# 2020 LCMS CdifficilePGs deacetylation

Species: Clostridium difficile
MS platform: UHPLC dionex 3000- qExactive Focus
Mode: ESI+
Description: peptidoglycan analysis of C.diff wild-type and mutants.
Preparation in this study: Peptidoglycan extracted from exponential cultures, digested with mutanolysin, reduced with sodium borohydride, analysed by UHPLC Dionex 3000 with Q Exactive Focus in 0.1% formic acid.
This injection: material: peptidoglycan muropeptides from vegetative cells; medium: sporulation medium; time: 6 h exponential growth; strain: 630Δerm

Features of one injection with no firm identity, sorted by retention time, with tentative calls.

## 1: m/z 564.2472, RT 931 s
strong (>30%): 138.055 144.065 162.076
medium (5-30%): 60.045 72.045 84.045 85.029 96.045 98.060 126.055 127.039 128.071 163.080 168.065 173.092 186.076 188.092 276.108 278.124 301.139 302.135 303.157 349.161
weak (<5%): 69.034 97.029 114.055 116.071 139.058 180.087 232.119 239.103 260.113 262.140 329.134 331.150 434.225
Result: Low-mass fragments fit 173.092 C7H13N2O3+, 144.065 C6H10NO3+, 138.055 C7H8NO2+, 128.071 C6H10NO2+, 127.039 C6H7O3+, 126.055 C6H8NO2+, 98.060 C5H8NO+, 96.045 C5H6NO+, 85.029 C4H5O2+, 84.045 C4H6NO+, 72.045 C3H6NO+.

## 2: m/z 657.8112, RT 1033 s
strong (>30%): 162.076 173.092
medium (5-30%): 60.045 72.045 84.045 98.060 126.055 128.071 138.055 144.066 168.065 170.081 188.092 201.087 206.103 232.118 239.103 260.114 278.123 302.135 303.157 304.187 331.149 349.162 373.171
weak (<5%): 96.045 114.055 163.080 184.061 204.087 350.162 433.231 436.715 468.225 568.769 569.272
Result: Low-mass fragments fit 173.092 C7H13N2O3+, 170.081 C8H12NO3+, 144.066 C6H10NO3+, 138.055 C7H8NO2+, 128.071 C6H10NO2+, 126.055 C6H8NO2+, 98.060 C5H8NO+, 84.045 C4H6NO+.

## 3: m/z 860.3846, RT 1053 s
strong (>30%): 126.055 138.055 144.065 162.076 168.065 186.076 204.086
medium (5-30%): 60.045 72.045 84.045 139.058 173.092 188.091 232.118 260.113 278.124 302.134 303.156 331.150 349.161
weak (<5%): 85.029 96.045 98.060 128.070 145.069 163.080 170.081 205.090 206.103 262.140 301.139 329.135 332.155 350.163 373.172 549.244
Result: Low-mass fragments fit 173.092 C7H13N2O3+, 144.065 C6H10NO3+, 138.055 C7H8NO2+, 126.055 C6H8NO2+, 84.045 C4H6NO+, 72.045 C3H6NO+.

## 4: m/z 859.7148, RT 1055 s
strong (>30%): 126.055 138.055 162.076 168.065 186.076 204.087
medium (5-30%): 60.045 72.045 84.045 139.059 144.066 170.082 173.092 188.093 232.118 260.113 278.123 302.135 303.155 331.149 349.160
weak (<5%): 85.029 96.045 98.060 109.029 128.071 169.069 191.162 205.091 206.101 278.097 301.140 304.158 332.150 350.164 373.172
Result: Low-mass fragments fit 144.066 C6H10NO3+, 138.055 C7H8NO2+, 126.055 C6H8NO2+, 84.045 C4H6NO+, 72.045 C3H6NO+.

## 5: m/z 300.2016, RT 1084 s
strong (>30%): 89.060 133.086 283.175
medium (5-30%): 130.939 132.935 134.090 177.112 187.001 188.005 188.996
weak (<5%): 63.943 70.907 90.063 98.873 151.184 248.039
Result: Low-mass fragments fit 89.060 C4H9O2+.

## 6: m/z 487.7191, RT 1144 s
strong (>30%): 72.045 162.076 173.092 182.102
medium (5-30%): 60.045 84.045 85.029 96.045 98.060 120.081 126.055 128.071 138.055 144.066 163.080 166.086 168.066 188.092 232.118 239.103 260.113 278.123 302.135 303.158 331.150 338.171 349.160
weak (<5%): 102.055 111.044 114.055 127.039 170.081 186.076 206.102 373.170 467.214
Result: Low-mass fragments fit 173.092 C7H13N2O3+, 168.066 C8H10NO3+, 144.066 C6H10NO3+, 138.055 C7H8NO2+, 128.071 C6H10NO2+, 126.055 C6H8NO2+, 120.081 C8H10N+, 98.060 C5H8NO+, 96.045 C5H6NO+, 85.029 C4H5O2+, 84.045 C4H6NO+, 72.045 C3H6NO+.

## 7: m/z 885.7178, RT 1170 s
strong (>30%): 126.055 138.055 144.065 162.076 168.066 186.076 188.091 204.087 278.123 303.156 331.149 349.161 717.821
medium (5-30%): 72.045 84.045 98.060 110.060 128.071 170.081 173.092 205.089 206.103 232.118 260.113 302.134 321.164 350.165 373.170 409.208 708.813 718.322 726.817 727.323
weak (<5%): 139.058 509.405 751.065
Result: Low-mass fragments fit 173.092 C7H13N2O3+, 168.066 C8H10NO3+, 144.065 C6H10NO3+, 138.055 C7H8NO2+, 128.071 C6H10NO2+, 126.055 C6H8NO2+, 110.060 C6H8NO+, 98.060 C5H8NO+, 84.045 C4H6NO+, 72.045 C3H6NO+.

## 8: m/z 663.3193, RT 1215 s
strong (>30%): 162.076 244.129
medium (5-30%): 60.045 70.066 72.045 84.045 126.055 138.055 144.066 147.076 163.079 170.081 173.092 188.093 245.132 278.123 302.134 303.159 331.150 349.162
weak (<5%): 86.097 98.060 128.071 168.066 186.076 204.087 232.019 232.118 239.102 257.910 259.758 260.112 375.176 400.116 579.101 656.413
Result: Low-mass fragments fit 173.092 C7H13N2O3+, 144.066 C6H10NO3+, 138.055 C7H8NO2+, 126.055 C6H8NO2+, 84.045 C4H6NO+, 72.045 C3H6NO+, 70.066 C4H8N+.

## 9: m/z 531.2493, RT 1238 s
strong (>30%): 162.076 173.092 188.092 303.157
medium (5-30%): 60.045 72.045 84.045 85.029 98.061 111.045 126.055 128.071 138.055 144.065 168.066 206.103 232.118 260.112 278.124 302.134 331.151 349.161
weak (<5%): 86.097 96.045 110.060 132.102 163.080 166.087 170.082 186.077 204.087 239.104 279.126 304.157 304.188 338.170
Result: Low-mass fragments fit 173.092 C7H13N2O3+, 168.066 C8H10NO3+, 144.065 C6H10NO3+, 138.055 C7H8NO2+, 128.071 C6H10NO2+, 126.055 C6H8NO2+, 111.045 C6H7O2+, 98.061 C5H8NO+, 85.029 C4H5O2+, 84.045 C4H6NO+.

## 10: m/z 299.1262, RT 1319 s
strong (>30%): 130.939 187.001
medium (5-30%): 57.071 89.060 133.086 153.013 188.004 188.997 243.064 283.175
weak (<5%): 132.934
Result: Low-mass fragments fit 133.086 C6H13O3+, 89.060 C4H9O2+.

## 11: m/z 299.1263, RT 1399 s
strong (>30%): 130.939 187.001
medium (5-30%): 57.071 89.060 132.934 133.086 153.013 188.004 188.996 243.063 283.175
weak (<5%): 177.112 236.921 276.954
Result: Low-mass fragments fit 133.086 C6H13O3+, 89.060 C4H9O2+.

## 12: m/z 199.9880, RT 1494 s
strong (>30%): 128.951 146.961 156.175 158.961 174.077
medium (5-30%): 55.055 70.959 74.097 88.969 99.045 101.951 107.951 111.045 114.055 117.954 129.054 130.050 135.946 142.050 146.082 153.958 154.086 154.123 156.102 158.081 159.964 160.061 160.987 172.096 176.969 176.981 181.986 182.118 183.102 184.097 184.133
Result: Unassigned.

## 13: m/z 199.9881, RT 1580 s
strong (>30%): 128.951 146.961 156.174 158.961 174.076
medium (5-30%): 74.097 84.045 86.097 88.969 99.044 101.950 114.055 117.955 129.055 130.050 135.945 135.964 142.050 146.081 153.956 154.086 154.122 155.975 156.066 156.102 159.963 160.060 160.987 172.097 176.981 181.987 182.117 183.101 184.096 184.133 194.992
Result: Unassigned.

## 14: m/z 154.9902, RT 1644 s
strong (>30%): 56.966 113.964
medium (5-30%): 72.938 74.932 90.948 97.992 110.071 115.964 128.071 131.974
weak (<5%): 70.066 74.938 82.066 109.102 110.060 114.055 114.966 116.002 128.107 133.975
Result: Unassigned.

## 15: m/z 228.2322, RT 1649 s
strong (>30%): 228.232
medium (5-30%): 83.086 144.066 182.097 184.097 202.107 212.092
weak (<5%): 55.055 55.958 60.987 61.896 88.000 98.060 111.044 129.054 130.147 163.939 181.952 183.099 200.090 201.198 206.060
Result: Low-mass fragments fit 83.086 C6H11+.

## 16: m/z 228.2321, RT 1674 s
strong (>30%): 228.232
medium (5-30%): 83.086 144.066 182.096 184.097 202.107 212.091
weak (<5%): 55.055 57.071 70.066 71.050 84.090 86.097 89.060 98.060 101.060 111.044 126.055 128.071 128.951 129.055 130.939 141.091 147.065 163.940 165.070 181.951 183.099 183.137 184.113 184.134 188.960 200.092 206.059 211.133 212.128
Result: Low-mass fragments fit 83.086 C6H11+, 71.050 C4H7O+.
